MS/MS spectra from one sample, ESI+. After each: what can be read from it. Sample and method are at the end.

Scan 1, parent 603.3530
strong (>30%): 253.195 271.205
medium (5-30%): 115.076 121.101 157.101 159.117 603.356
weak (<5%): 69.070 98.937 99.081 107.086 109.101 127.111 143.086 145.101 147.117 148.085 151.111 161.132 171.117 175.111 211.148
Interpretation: Best ion formula, uncertain: C34H51O9+. Elutes at 380 s.
Assigned peaks: 107.086 C8H11+; 109.101 C8H13+; 115.076 C6H11O2+; 121.101 C9H13+; 143.086 C11H11+; 147.117 C11H15+; 157.101 C12H13+; 159.117 C12H15+; 253.195 C19H25+; 271.205 C19H27O+; 603.356 precursor

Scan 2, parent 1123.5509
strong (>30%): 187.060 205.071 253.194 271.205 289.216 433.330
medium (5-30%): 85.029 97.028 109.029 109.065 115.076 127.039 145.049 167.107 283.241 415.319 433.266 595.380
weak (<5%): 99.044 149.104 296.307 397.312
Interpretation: C53H87O25+; most likely C53H86O25 as [M+H]+. No structure assigned. Class: Steroids and steroid derivatives. Elutes at 295 s.
Assigned peaks: 85.029 C4H5O2+; 97.028 C5H5O2+; 99.044 C5H7O2+; 109.029 C6H5O2+; 109.065 C7H9O+; 115.076 C6H11O2+; 127.039 C6H7O3+; 145.049 C6H9O4+; 167.107 C10H15O2+; 187.060 C8H11O5+; 205.071 C8H13O6+; 253.194 C19H25+; 271.205 C19H27O+; 283.241 C21H31+; 289.216 C19H29O2+; 415.319 C27H43O3+; 433.330 C27H45O4+

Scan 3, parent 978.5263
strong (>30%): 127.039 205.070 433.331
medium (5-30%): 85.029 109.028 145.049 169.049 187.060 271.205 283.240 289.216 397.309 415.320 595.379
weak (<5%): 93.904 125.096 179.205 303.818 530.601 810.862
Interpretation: Best ion formula, uncertain: C47H80NO20+. Class: Steroids and steroid derivatives. Elutes at 438 s.
Assigned peaks: 85.029 C4H5O2+; 109.028 C6H5O2+; 125.096 C8H13O+; 127.039 C6H7O3+; 145.049 C6H9O4+; 169.049 C8H9O4+; 187.060 C8H11O5+; 205.070 C8H13O6+; 271.205 C19H27O+; 289.216 C19H29O2+; 397.309 C27H41O2+; 415.320 C27H43O3+; 433.331 C27H45O4+

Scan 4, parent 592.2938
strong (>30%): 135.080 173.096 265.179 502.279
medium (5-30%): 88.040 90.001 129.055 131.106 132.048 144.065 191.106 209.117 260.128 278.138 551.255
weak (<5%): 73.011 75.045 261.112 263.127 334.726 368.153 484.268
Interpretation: Formula candidates: C31H46NO8S+, score 0.55. Assuming C31H46NO8S+: fragments: 502.279 C28H40NO7+, 484.268 C28H38NO6+, 368.153 C18H26NO5S+, 278.138 C15H20NO4+, 265.179 C16H25O3+, 263.127 C15H19O4+, 261.112 C15H17O4+, 260.128 C15H18NO3+, 209.117 C12H17O3+, 191.106 C12H15O2+, 173.096 C12H13O+, 144.065 C6H10NO3+, 135.080 C9H11O+, 132.048 C5H10NOS+, 131.106 C7H15O2+, 129.055 C6H9O3+, 90.001 C2H4NOS+, 88.040 C3H6NO2+, 75.045 C3H7O2+, 73.011 C3H5S+. Elutes at 379 s.

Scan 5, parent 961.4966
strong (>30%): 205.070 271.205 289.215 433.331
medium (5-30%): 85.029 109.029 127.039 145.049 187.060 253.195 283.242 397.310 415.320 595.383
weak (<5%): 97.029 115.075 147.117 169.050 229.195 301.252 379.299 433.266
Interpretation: Best ion formula, uncertain: C47H77O20+. Class: Steroids and steroid derivatives. Elutes at 427 s.
Assigned peaks: 85.029 C4H5O2+; 97.029 C5H5O2+; 109.029 C6H5O2+; 127.039 C6H7O3+; 145.049 C6H9O4+; 169.050 C8H9O4+; 187.060 C8H11O5+; 205.070 C8H13O6+; 253.195 C19H25+; 271.205 C19H27O+; 283.242 C21H31+; 289.215 C19H29O2+; 397.310 C27H41O2+; 415.320 C27H43O3+; 433.331 C27H45O4+; 595.383 C33H55O9+

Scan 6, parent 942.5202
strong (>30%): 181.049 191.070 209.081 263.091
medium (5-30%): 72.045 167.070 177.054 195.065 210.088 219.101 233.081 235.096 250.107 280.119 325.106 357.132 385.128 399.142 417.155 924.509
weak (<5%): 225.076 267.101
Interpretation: Neutral losses: H2O to 924.509. Fragments with one fitting formula: 72.045 C3H6NO+. Elutes at 446 s.

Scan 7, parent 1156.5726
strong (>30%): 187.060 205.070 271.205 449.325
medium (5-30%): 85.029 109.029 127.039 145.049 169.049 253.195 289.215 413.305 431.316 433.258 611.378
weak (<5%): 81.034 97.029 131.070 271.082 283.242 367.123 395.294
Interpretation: Best ion formula, uncertain: C53H90NO26+. This ion alone may not settle the call. Elutes at 335 s.
Assigned peaks: 85.029 C4H5O2+; 97.029 C5H5O2+; 109.029 C6H5O2+; 127.039 C6H7O3+; 145.049 C6H9O4+; 169.049 C8H9O4+; 187.060 C8H11O5+; 205.070 C8H13O6+; 253.195 C19H25+; 271.205 C19H27O+; 289.215 C19H29O2+; 413.305 C27H41O3+; 431.316 C27H43O4+; 433.258 C25H37O6+; 449.325 C27H45O5+

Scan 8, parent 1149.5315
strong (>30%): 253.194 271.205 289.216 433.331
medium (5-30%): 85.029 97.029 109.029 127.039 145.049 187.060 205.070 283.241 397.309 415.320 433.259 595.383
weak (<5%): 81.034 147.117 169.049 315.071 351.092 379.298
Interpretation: Best ion formula, uncertain: C54H85O26+. Elutes at 441 s.
Assigned peaks: 85.029 C4H5O2+; 97.029 C5H5O2+; 109.029 C6H5O2+; 127.039 C6H7O3+; 145.049 C6H9O4+; 169.049 C8H9O4+; 187.060 C8H11O5+; 205.070 C8H13O6+; 253.194 C19H25+; 271.205 C19H27O+; 283.241 C21H31+; 289.216 C19H29O2+; 315.071 C13H15O9+; 397.309 C27H41O2+; 415.320 C27H43O3+; 433.259 C25H37O6+; 433.331 C27H45O4+

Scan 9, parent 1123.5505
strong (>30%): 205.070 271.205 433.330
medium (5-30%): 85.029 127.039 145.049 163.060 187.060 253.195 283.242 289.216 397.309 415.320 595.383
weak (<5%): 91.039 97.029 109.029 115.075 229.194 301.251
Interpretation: C53H87O25+; most likely C53H86O25 as [M+H]+. No structure assigned. Class: Steroids and steroid derivatives. Elutes at 423 s.
Assigned peaks: 85.029 C4H5O2+; 97.029 C5H5O2+; 127.039 C6H7O3+; 145.049 C6H9O4+; 163.060 C6H11O5+; 187.060 C8H11O5+; 205.070 C8H13O6+; 253.195 C19H25+; 271.205 C19H27O+; 283.242 C21H31+; 289.216 C19H29O2+; 397.309 C27H41O2+; 415.320 C27H43O3+; 433.330 C27H45O4+

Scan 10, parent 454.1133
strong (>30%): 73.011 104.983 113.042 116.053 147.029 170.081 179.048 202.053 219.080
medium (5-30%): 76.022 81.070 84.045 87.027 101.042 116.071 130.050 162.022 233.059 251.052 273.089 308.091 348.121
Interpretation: Fragments with one fitting formula: 130.050 C5H8NO3+, 116.071 C5H10NO2+, 84.045 C4H6NO+, 81.070 C6H9+. Formula candidates: C24H24NO4S2+, score 0.41. Elutes at 310 s.

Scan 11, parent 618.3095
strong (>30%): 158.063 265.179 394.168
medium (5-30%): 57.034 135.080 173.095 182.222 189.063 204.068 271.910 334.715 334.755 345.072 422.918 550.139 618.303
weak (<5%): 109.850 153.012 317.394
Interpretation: Fragments with one fitting formula: 57.034 C3H5O+. Formula candidates: C33H48NO8S+, score 0.21. Elutes at 379 s.

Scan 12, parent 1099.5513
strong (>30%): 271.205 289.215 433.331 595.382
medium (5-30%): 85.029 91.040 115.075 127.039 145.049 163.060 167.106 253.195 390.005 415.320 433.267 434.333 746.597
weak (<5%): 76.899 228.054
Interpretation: Tentatively CC(CCC1(O)OC2CC3C4CCC5CC(OC6OC(CO)C(OC7OC(CO)C(O)C(O)C7OC7OC(CO)C(O)C(O)C7O)C(O)C6O)C(O)CC5(C)C4CCC3(C)C2C1C)COC1OC(CO)C(O)C(O)C1O or a related isomer (C51H86O25, [M+H]+). Class: Steroids and steroid derivatives. Elutes at 283 s.
Assigned peaks: 85.029 C4H5O2+; 91.040 C3H7O3+; 115.075 C6H11O2+; 127.039 C6H7O3+; 145.049 C6H9O4+; 163.060 C6H11O5+; 167.106 C10H15O2+; 253.195 C19H25+; 271.205 C19H27O+; 289.215 C19H29O2+; 415.320 C27H43O3+; 433.331 C27H45O4+
Structure candidates for C51H86O25 [M+H]+, most likely first: CC(CCC1(O)OC2CC3C4CC(O)C5CC(OC6OC(CO)C(OC7OC(CO)C(O)C(O)C7OC7OC(CO)C(O)C(O)C7O)C(O)C6O)CCC5(C)C4CCC3(C)C2C1C)COC1OC(CO)C(O)C(O)C1O 0.19; CC(CCC1(O)OC2CC3C4CCC5CC(OC6OC(CO)C(OC7OC(CO)C(O)C(O)C7OC7OC(CO)C(O)C(O)C7O)C(O)C6O)C(O)CC5(C)C4CCC3(C)C2C1C)COC1OC(CO)C(O)C(O)C1O 0.04; CC(CCC1(O)OC2CC3C4CCC5CC(OC6OC(CO)C(OC7OC(CO)C(O)C(O)C7O)C(O)C6OC6OC(CO)C(O)C(O)C6O)CCC5(C)C4CC(O)C3(C)C2C1C)COC1OC(CO)C(O)C(O)C1O 0.04; something else 0.73

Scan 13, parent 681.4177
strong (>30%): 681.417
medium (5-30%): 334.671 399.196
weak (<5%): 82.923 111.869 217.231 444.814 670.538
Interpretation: Best ion formula, uncertain: C32H66KO12+. This ion alone may not settle the call. Elutes at 432 s.

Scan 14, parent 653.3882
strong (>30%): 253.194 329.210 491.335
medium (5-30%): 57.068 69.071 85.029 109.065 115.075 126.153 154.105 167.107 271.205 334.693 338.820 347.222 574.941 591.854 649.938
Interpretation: Best ion formula, uncertain: C35H57O11+. Elutes at 420 s.
Assigned peaks: 69.071 C5H9+; 85.029 C4H5O2+; 109.065 C7H9O+; 115.075 C6H11O2+; 167.107 C10H15O2+; 253.194 C19H25+; 271.205 C19H27O+; 329.210 C21H29O3+; 347.222 C21H31O4+; 491.335 C29H47O6+

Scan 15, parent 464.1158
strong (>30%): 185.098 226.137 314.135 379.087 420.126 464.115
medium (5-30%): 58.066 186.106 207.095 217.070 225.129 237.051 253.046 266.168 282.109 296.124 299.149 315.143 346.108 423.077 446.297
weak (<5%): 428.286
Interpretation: Neutral losses: CO2 to 420.126. Formula candidates: C17H26N3O8S2+, score 0.12. Elutes at 291 s.

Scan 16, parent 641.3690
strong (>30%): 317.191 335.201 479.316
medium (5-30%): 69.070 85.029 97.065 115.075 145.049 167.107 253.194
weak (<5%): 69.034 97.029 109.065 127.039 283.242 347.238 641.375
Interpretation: Neutral losses: C6H10O5 to 479.316. Formula candidates: C37H53O9+, score 0.66. The first would be C37H52O9 as [M+H]+. Assuming C37H53O9+: fragments: 479.316 C31H43O4+, 335.201 C23H27O2+, 317.191 C23H25O+, 253.194 C19H25+, 167.107 C10H15O2+, 145.049 C6H9O4+, 127.039 C6H7O3+, 115.075 C6H11O2+, 97.065 C6H9O+, 85.029 C4H5O2+, 69.070 C5H9+. Elutes at 438 s.

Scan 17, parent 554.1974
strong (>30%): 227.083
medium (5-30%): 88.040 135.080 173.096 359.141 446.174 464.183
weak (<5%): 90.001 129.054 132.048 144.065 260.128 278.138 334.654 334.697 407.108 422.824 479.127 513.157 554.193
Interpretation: Fragments with one fitting formula: 135.080 C9H11O+, 88.040 C3H6NO2+. Elutes at 349 s.

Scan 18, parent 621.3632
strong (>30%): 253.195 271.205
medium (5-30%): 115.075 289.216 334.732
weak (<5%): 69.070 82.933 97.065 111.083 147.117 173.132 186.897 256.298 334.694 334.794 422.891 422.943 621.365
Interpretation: Best ion formula, uncertain: C34H53O10+. Elutes at 380 s.
Assigned peaks: 115.075 C6H11O2+; 253.195 C19H25+; 271.205 C19H27O+; 289.216 C19H29O2+; 621.365 precursor

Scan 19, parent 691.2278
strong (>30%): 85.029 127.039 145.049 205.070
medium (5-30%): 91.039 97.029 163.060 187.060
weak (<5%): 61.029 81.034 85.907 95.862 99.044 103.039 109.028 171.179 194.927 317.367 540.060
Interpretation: Best ion formula, uncertain: C26H43O21+. Elutes at 424 s.
Assigned peaks: 85.029 C4H5O2+; 91.039 C3H7O3+; 97.029 C5H5O2+; 109.028 C6H5O2+; 127.039 C6H7O3+; 145.049 C6H9O4+; 163.060 C6H11O5+; 187.060 C8H11O5+; 205.070 C8H13O6+

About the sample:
Organism: Allium sativum
MS platform: Orbitrap Fusion
Setting: botanical garden, adult live plants
Material: flower
Study: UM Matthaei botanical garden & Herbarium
Keywords: Plant peptides
Repository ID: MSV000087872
